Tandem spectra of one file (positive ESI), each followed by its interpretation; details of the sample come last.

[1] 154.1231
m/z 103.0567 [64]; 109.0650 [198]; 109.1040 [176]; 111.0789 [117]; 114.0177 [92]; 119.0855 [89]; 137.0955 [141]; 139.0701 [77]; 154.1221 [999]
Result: Ion formula probably C9H16NO+. Retention 3.2 min.

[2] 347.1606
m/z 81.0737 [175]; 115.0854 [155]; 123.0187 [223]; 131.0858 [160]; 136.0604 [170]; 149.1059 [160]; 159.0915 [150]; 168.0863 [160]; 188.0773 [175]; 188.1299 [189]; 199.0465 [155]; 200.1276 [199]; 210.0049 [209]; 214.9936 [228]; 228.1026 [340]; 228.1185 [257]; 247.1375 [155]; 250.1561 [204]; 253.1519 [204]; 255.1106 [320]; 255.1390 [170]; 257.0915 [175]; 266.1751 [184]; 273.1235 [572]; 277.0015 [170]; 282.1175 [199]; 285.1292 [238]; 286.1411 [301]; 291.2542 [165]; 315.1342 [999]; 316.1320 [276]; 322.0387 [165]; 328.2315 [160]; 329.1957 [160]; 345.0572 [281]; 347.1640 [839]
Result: Precursor loses CH4O to 315.1342. By mass alone: 159.0915 C10H11N2+, 131.0858 C10H11+, 123.0187 C5H3N2O2+. Often a marker: 159.0915 (tryptophan immonium); isomers are possible. Retention 3.3 min.

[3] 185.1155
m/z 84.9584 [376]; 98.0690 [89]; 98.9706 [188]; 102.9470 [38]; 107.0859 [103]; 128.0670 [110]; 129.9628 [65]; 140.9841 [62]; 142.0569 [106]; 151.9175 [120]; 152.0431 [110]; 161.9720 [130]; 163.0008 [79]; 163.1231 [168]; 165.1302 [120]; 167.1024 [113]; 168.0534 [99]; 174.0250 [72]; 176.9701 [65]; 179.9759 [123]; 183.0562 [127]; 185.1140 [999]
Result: Unknown. Retention 3.3 min.

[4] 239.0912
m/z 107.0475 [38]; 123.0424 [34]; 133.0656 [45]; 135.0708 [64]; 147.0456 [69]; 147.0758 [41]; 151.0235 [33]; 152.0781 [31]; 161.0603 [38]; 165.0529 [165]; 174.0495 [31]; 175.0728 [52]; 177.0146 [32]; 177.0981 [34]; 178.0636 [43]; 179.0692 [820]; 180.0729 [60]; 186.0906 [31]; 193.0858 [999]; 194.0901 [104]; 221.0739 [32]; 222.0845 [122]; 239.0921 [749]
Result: Likely formula C12H14O5 ([M+H]+, ion C12H15O5+). This scan alone may not settle the call. Retention 3.3 min.
Annotated peaks: 179.0692 = C10H11O3+ (C2H4O2 lost) | 193.0858 = C11H13O3+ (CH2O2 lost) | 239.0921 = C12H15O5+ precursor
Candidates for C12H14O5 [M+H]+, with the chance of each: 3-carboxy-4-methyl-5-propylene-2-furanpropanoic acid, CC=Cc1oc(CCC(=O)O)c(C(=O)O)c1C: 19% | 3,4-dimethyl-5-carboxyethyl-2-furanacrylic acid, Cc1c(C=CC(=O)O)oc(CCC(=O)O)c1C: 4% | other: 77%

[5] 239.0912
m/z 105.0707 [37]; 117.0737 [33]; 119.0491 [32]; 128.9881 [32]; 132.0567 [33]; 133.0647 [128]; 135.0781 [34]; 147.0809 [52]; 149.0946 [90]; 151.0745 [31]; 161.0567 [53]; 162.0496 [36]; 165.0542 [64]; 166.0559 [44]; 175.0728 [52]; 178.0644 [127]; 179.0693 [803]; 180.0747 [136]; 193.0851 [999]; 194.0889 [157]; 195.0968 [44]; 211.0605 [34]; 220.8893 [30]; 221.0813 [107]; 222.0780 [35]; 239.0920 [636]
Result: Likely formula C12H14O5 ([M+H]+, ion C12H15O5+). Retention 3.3 min.
Annotated peaks: 133.0647 = C9H9O+ | 147.0809 = C10H11O+ (C2H4O4 lost) | 165.0542 = C9H9O3+ (C3H6O2 lost) | 179.0693 = C10H11O3+ (C2H4O2 lost) | 193.0851 = C11H13O3+ (CH2O2 lost) | 221.0813 = C12H13O4+ (H2O lost) | 239.0920 = C12H15O5+ precursor
Candidates for C12H14O5 [M+H]+, with the chance of each: 3-carboxy-4-methyl-5-propylene-2-furanpropanoic acid, CC=Cc1oc(CCC(=O)O)c(C(=O)O)c1C: 31% | 3,4-dimethyl-5-carboxyethyl-2-furanacrylic acid, Cc1c(C=CC(=O)O)oc(CCC(=O)O)c1C: 5% | other: 64%

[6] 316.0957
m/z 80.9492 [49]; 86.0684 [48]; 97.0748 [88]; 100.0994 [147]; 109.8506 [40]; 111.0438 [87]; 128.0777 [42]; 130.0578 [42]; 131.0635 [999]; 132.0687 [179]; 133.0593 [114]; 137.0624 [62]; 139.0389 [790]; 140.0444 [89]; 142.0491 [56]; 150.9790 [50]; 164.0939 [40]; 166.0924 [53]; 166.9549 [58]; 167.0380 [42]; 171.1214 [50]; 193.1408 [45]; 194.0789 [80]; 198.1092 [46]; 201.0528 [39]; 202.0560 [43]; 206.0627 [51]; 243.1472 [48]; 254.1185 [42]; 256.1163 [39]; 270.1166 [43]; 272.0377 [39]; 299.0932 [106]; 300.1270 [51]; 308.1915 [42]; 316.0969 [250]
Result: By mass alone: 142.0491 C6H8NO3+, 139.0389 C7H7O3+, 111.0438 C6H7O2+. Formula candidates: C12H18N3O5S+ 0.10. Retention 3.4 min.

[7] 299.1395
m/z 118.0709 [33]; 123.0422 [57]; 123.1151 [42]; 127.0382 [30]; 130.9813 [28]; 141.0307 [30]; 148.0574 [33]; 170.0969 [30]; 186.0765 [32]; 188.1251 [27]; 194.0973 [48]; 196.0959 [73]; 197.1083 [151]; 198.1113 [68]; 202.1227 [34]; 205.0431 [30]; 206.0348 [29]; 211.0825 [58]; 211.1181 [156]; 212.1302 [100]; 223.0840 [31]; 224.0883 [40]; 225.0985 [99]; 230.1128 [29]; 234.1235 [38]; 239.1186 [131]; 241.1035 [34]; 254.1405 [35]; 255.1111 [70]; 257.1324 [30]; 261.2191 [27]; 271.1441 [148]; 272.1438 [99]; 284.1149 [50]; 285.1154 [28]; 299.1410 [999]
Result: Precursor loses CO to 271.1441, C2H4O2 to 239.1186, C5H7NO3 to 170.0969. Retention 3.4 min.

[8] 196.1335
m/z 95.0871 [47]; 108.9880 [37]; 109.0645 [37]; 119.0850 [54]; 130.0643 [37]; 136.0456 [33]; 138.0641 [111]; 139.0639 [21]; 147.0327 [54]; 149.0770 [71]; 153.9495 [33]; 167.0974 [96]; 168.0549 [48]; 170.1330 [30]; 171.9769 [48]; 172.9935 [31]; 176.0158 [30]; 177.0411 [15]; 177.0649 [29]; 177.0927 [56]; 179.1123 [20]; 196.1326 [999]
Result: Ion formula probably C11H18NO2+. Retention 3.4 min.

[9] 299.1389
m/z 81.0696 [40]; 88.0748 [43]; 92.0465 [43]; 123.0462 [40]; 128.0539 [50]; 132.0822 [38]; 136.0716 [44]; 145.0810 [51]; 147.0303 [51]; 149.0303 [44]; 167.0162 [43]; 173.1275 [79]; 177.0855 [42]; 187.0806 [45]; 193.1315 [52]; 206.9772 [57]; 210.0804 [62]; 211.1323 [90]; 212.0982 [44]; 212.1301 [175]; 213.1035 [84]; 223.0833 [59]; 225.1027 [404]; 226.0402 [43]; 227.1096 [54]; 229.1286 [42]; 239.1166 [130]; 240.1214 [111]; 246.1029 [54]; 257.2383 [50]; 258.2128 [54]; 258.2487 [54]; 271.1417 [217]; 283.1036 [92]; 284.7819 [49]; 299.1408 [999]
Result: Precursor loses C2H4O2 to 239.1166. By mass alone: 81.0696 C6H9+. Retention 3.4 min.

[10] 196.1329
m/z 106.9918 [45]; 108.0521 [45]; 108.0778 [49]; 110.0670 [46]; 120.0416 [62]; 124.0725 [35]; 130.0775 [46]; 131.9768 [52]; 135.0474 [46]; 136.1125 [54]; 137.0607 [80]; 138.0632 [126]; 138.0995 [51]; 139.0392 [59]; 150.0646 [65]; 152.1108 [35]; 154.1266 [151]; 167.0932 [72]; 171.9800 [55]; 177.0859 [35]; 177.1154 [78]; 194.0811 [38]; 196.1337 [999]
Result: Ion formula probably C11H18NO2+. Retention 3.4 min.

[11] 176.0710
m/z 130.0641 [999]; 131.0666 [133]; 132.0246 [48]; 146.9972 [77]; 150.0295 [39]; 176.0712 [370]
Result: Likely Indole-3-acetic acid, O=C(O)Cc1c[nH]c2ccccc12 (C10H9NO2, [M+H]+). This scan alone may not settle the call. Retention 3.5 min.
Annotated peaks: 130.0641 = C9H8N+ indolylmethyl (quinolinium) | 176.0712 = C10H10NO2+ precursor
Candidates for C10H9NO2 [M+H]+, with the chance of each: Indole-3-acetic acid, O=C(O)Cc1c[nH]c2ccccc12: 74% | other: 26%

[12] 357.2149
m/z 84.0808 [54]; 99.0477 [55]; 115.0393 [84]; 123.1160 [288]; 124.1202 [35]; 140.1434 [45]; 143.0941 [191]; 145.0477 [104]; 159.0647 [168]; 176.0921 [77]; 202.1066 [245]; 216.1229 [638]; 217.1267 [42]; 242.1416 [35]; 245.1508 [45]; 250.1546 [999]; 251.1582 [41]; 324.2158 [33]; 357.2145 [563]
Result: By mass alone: 115.0393 C5H7O3+, 84.0808 C5H10N+. Retention 3.5 min.

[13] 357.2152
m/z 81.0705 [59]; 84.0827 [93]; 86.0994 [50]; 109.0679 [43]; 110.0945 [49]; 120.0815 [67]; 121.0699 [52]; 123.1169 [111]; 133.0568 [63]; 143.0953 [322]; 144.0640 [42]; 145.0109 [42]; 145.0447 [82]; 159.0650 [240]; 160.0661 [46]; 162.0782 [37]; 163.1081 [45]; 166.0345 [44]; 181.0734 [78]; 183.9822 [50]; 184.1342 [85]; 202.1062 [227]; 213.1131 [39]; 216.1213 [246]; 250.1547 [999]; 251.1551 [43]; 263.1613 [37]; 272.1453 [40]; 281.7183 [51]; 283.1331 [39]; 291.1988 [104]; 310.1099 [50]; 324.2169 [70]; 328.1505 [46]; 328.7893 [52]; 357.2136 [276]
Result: By mass alone: 123.1169 C9H15+. Retention 3.5 min.

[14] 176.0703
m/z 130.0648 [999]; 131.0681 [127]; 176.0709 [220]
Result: Likely Indole-3-acetic acid, O=C(O)Cc1c[nH]c2ccccc12 (C10H9NO2, [M+H]+). This scan alone may not settle the call. Retention 3.5 min.
Annotated peaks: 130.0648 = C9H8N+ indolylmethyl (quinolinium) | 176.0709 = C10H10NO2+ precursor
Candidates for C10H9NO2 [M+H]+, with the chance of each: Indole-3-acetic acid, O=C(O)Cc1c[nH]c2ccccc12: 77% | other: 23%

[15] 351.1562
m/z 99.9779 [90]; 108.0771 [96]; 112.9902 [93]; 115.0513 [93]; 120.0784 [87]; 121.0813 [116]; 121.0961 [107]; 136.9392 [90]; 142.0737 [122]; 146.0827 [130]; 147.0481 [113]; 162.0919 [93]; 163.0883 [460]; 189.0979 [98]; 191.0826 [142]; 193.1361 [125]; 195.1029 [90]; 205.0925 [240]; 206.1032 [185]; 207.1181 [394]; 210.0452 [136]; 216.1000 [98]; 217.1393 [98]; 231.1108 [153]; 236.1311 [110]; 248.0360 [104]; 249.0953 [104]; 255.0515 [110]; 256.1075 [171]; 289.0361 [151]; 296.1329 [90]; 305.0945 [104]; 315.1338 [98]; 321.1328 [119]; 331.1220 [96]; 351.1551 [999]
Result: Ion formula probably C17H23N2O6+. This scan alone may not settle the call. Retention 3.6 min.

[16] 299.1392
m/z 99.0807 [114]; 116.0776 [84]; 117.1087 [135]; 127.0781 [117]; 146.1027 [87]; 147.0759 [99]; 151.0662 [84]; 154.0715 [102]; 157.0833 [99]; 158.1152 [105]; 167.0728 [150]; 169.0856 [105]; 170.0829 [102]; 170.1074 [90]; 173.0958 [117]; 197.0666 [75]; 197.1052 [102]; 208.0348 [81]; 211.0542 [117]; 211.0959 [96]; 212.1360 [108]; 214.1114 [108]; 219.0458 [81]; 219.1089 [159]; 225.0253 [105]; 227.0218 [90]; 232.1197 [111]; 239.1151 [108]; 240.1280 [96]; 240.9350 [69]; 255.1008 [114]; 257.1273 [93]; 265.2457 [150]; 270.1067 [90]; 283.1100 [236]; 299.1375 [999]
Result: Ion formula probably C17H19N2O3+. This scan alone may not settle the call. Retention 3.6 min.

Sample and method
Organism or sample type: Homo sapiens
Instrument: maXis 4G
Preparation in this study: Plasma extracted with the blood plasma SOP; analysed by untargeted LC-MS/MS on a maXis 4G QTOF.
Material: blood plasma
Clinical group: healthy
Study: Nobel twin study blood plasma
